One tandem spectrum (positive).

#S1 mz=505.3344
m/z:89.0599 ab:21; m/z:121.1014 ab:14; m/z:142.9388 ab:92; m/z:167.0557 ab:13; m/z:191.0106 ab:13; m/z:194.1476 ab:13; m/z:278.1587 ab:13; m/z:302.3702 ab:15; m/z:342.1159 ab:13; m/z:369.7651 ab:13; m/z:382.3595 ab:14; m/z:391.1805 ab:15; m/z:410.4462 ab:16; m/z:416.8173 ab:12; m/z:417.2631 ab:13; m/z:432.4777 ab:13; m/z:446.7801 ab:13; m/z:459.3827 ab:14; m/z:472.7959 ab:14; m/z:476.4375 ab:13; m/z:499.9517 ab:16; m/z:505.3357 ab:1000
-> Composition C24H50NaO9+; not identified further. This ion alone may not settle the call. Retention time: 654 s.

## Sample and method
Organism: Methylobacter tundripaludum
MS platform: Q-Exactive
Preparation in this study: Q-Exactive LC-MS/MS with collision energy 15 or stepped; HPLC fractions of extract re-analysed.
Genotype: wild type
Treatment: 15N-labelled nitrogen source
Dataset: Methylobacter Natural Product Discovery
